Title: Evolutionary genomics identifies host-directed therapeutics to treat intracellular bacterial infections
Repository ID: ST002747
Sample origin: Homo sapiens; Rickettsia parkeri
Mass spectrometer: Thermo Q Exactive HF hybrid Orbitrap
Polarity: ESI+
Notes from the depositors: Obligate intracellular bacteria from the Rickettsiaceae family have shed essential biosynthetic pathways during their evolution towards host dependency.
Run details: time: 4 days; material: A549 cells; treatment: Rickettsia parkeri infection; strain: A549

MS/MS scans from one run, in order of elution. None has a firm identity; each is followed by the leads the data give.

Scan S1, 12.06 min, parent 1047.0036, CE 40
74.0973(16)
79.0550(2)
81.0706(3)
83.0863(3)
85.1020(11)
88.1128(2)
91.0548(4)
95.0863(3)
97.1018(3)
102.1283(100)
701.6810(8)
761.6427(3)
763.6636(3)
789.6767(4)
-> By mass alone: 102.1283 C6H16N+, 85.1020 C6H13+, 74.0973 C4H12N+.

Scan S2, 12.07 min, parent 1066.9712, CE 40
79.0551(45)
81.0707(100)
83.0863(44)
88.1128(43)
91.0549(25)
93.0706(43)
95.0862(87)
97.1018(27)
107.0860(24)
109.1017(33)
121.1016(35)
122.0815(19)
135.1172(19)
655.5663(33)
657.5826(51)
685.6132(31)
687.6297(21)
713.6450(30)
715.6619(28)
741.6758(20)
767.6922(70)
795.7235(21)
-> Best ion formula, uncertain: C69H128NO6+. This scan alone may not settle the call. Confidence 0.83.
Peak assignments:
  135.1172 C10H15+
  121.1016 C9H13+
  109.1017 C8H13+
  107.0860 C8H11+
  97.1018 C7H13+
  95.0862 C7H11+
  93.0706 C7H9+
  91.0549 C7H7+
  83.0863 C6H11+
  81.0707 C6H9+
  79.0551 C6H7+

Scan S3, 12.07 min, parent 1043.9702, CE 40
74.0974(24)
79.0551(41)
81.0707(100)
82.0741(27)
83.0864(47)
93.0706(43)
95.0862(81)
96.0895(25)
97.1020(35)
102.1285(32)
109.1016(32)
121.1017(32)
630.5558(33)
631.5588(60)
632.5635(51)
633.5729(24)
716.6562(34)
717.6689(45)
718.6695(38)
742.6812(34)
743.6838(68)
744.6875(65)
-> Best ion formula, uncertain: C66H127N2O6+. This ion alone may not settle the call. Confidence 0.85.
Peak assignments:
  743.6838 C48H89NO4+•
  717.6689 C46H87NO4+•
  633.5729 C40H75NO4+•
  632.5635 C40H74NO4+
  631.5588 C40H73NO4+•
  121.1017 C9H13+
  109.1016 C8H13+
  102.1285 C6H16N+
  97.1020 C7H13+
  95.0862 C7H11+
  93.0706 C7H9+
  83.0864 C6H11+
  81.0707 C6H9+
  79.0551 C6H7+
  74.0974 C4H12N+

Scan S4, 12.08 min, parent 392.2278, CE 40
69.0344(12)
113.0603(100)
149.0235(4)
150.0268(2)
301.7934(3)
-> Tentatively C=C(C)C(=O)OCCOCCOCCOCCOCCOC(=O)C(=C)C (C18H30O8, [M+NH4]+). Confidence 0.68.
Structure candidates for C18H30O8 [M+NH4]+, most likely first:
  68% C=C(C)C(=O)OCCOCCOCCOCCOCCOC(=O)C(=C)C
  32% other
Peak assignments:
  149.0235 C8H5O3+
  113.0603 C6H9O2+
  69.0344 C4H5O+

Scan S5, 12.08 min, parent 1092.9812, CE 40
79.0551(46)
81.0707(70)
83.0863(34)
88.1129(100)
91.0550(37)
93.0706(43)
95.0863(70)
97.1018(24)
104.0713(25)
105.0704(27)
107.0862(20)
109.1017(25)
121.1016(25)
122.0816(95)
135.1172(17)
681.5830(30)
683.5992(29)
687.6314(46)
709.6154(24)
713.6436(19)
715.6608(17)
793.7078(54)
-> By mass alone: 135.1172 C10H15+, 122.0816 C4H12NO3+, 121.1016 C9H13+, 109.1017 C8H13+, 107.0862 C8H11+, 105.0704 C8H9+, 104.0713 C4H10NO2+, 97.1018 C7H13+, 95.0863 C7H11+, 93.0706 C7H9+, 91.0550 C7H7+, 88.1129 C5H14N+, 83.0863 C6H11+, 81.0707 C6H9+, 79.0551 C6H7+.

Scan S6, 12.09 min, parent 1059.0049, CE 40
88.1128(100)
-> Best ion formula, uncertain: C68H132NO6+. Confidence 0.72.

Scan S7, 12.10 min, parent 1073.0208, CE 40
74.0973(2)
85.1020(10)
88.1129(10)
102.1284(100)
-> Best ion formula, uncertain: C69H134NO6+. Confidence 0.66.
Peak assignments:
  85.1020 C6H13+

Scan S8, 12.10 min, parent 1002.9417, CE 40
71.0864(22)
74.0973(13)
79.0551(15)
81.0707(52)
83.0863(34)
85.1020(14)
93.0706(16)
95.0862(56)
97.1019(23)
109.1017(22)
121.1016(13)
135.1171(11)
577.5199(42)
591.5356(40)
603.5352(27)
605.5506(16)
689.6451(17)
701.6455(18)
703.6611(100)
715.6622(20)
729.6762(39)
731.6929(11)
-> Composition C64H124NO6+; not identified further. Class: Glycerolipids. Confidence 0.99.
Peak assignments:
  715.6622 C47H87O4+
  135.1171 C10H15+
  121.1016 C9H13+
  109.1017 C8H13+
  97.1019 C7H13+
  95.0862 C7H11+
  93.0706 C7H9+
  85.1020 C6H13+
  83.0863 C6H11+
  81.0707 C6H9+
  79.0551 C6H7+
  71.0864 C5H11+

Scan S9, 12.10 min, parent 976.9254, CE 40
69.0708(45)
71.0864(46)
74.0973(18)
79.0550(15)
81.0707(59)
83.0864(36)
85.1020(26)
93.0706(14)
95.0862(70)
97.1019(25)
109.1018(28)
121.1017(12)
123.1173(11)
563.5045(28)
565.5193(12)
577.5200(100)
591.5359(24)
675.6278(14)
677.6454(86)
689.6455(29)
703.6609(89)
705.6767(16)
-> Composition C62H122NO6+; not identified further. Class: Glycerolipids. Confidence 0.99.
Peak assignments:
  123.1173 C9H15+
  121.1017 C9H13+
  109.1018 C8H13+
  97.1019 C7H13+
  95.0862 C7H11+
  93.0706 C7H9+
  85.1020 C6H13+
  83.0864 C6H11+
  81.0707 C6H9+
  79.0550 C6H7+
  71.0864 C5H11+
  69.0708 C5H9+

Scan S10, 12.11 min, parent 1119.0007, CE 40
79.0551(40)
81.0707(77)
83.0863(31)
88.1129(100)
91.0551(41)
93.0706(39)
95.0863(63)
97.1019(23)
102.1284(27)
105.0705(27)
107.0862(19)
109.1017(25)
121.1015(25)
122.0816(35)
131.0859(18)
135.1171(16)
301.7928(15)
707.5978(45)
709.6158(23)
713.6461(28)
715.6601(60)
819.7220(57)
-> By mass alone: 131.0859 C10H11+, 122.0816 C4H12NO3+, 121.1015 C9H13+, 109.1017 C8H13+, 107.0862 C8H11+, 105.0705 C8H9+, 102.1284 C6H16N+, 97.1019 C7H13+, 95.0863 C7H11+, 93.0706 C7H9+, 91.0551 C7H7+, 88.1129 C5H14N+, 83.0863 C6H11+, 81.0707 C6H9+, 79.0551 C6H7+.

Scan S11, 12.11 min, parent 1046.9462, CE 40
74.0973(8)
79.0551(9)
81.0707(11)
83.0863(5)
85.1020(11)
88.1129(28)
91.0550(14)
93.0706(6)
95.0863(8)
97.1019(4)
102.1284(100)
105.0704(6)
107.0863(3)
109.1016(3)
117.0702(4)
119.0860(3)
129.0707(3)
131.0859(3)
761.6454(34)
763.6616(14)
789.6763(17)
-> Best ion formula, uncertain: C67H125NNaO5+. This ion alone may not settle the call. Confidence 0.62. The spectrum may be mixed.
Peak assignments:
  789.6763 C51H90NaO4+
  763.6616 C49H88NaO4+
  761.6454 C49H86NaO4+
  105.0704 C8H9+
  102.1284 C6H16N+
  97.1019 C7H13+
  95.0863 C7H11+
  93.0706 C7H9+
  91.0550 C7H7+
  88.1129 C5H14N+
  85.1020 C6H13+
  83.0863 C6H11+
  81.0707 C6H9+
  79.0551 C6H7+
  74.0973 C4H12N+

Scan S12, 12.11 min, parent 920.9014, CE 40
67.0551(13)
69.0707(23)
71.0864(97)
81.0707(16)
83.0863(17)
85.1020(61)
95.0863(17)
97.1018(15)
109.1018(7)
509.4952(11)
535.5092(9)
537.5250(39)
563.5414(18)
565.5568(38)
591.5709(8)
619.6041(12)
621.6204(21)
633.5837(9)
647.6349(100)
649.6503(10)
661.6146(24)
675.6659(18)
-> Composition C59H118NO5+; not identified further. Class: Glycerolipids. Confidence 0.98.
Peak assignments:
  621.6204 C41H81O3+
  509.4952 C33H65O3+
  109.1018 C8H13+
  97.1018 C7H13+
  95.0863 C7H11+
  85.1020 C6H13+
  83.0863 C6H11+
  81.0707 C6H9+
  71.0864 C5H11+
  69.0707 C5H9+
  67.0551 C5H7+

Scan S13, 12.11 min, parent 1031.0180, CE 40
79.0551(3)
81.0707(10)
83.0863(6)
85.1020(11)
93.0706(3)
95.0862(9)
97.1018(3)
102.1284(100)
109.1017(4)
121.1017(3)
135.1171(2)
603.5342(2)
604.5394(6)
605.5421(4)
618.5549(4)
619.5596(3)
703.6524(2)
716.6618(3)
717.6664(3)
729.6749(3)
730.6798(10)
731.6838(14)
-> By mass alone: 102.1284 C6H16N+, 95.0862 C7H11+, 85.1020 C6H13+, 83.0863 C6H11+, 81.0707 C6H9+.

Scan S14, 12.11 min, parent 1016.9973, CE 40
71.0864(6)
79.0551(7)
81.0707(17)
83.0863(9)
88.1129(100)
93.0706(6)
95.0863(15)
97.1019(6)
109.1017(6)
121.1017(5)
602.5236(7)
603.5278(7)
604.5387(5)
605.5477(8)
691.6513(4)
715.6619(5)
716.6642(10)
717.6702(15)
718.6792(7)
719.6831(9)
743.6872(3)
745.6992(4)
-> By mass alone: 109.1017 C8H13+, 97.1019 C7H13+, 95.0863 C7H11+, 93.0706 C7H9+, 88.1129 C5H14N+, 83.0863 C6H11+, 81.0707 C6H9+, 79.0551 C6H7+, 71.0864 C5H11+. The spectrum may be mixed.

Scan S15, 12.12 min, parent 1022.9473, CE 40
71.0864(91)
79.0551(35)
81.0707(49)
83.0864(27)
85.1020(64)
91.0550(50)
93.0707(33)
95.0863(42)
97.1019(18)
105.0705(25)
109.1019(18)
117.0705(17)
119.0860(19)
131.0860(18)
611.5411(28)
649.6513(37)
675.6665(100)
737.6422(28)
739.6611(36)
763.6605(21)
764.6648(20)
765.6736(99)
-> By mass alone: 131.0860 C10H11+, 119.0860 C9H11+, 117.0705 C9H9+, 109.1019 C8H13+, 105.0705 C8H9+, 97.1019 C7H13+, 95.0863 C7H11+, 93.0707 C7H9+, 91.0550 C7H7+, 85.1020 C6H13+, 83.0864 C6H11+, 81.0707 C6H9+, 79.0551 C6H7+, 71.0864 C5H11+.

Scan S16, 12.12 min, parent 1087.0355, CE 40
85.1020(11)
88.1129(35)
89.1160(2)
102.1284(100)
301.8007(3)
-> By mass alone: 102.1284 C6H16N+, 88.1129 C5H14N+, 85.1020 C6H13+.

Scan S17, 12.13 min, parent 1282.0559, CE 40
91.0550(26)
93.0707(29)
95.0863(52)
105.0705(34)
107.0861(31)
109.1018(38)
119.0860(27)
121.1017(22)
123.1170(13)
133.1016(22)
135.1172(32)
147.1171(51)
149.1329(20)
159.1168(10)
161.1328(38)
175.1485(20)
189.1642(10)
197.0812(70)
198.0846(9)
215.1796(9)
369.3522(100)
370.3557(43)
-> By mass alone: 149.1329 C11H17+, 135.1172 C10H15+, 133.1016 C10H13+, 121.1017 C9H13+, 119.0860 C9H11+, 109.1018 C8H13+, 107.0861 C8H11+, 105.0705 C8H9+, 95.0863 C7H11+, 93.0707 C7H9+, 91.0550 C7H7+.

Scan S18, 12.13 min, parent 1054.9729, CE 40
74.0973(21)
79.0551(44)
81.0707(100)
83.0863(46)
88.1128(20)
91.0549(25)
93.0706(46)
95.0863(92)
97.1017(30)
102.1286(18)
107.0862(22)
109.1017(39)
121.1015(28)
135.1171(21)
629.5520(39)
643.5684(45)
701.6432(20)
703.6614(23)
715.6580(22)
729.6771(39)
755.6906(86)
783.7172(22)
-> By mass alone: 121.1015 C9H13+, 109.1017 C8H13+, 107.0862 C8H11+, 102.1286 C6H16N+, 97.1017 C7H13+, 95.0863 C7H11+, 93.0706 C7H9+, 91.0549 C7H7+, 88.1128 C5H14N+, 83.0863 C6H11+, 81.0707 C6H9+, 79.0551 C6H7+, 74.0973 C4H12N+.

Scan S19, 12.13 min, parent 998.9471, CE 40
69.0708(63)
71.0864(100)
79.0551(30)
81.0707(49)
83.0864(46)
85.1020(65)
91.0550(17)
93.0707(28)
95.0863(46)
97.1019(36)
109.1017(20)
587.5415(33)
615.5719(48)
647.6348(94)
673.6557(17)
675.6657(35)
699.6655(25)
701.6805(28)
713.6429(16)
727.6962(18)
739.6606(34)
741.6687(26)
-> Best ion formula, uncertain: C63H125NNaO5+. This ion alone may not settle the call. Confidence 0.50.
Peak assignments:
  727.6962 C47H92NaO3+
  701.6805 C45H90NaO3+
  699.6655 C45H88NaO3+
  675.6657 C43H88NaO3+
  673.6557 C45H85O3+
  647.6348 C41H84NaO3+
  615.5719 C39H76NaO3+
  587.5415 C37H72NaO3+
  109.1017 C8H13+
  97.1019 C7H13+
  95.0863 C7H11+
  93.0707 C7H9+
  91.0550 C7H7+
  85.1020 C6H13+
  83.0864 C6H11+
  81.0707 C6H9+
  79.0551 C6H7+
  71.0864 C5H11+
  69.0708 C5H9+

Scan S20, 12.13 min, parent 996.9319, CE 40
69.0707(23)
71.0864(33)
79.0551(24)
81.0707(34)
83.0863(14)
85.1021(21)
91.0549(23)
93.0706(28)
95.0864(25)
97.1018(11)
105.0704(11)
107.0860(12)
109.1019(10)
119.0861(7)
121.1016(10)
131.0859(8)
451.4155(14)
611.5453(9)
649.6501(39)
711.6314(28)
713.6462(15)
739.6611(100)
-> Best ion formula, uncertain: C63H123NNaO5+. This ion alone may not settle the call. Confidence 0.51.
Peak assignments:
  739.6611 C47H88NaO4+
  713.6462 C45H86NaO4+
  711.6314 C45H84NaO4+
  451.4155 C27H56NaO3+
  131.0859 C10H11+
  121.1016 C9H13+
  119.0861 C9H11+
  109.1019 C8H13+
  107.0860 C8H11+
  105.0704 C8H9+
  97.1018 C7H13+
  95.0864 C7H11+
  93.0706 C7H9+
  91.0549 C7H7+
  85.1021 C6H13+
  83.0863 C6H11+
  81.0707 C6H9+
  79.0551 C6H7+
  71.0864 C5H11+
  69.0707 C5H9+

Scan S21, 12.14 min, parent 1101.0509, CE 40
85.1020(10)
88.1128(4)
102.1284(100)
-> Best ion formula, uncertain: C71H138NO6+. Class: Glycerolipids. Confidence 0.77.
Peak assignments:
  85.1020 C6H13+

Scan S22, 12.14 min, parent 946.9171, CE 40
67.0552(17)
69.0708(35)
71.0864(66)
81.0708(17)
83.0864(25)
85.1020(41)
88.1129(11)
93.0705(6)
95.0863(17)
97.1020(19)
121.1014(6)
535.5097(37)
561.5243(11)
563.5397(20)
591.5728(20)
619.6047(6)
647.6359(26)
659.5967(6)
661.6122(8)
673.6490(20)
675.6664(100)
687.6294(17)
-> Composition C61H120NO5+; not identified further. Class: Glycerolipids. Confidence 0.91.
Peak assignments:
  647.6359 C43H83O3+
  619.6047 C41H79O3+
  121.1014 C9H13+
  97.1020 C7H13+
  95.0863 C7H11+
  93.0705 C7H9+
  85.1020 C6H13+
  83.0864 C6H11+
  81.0708 C6H9+
  71.0864 C5H11+
  69.0708 C5H9+
  67.0552 C5H7+
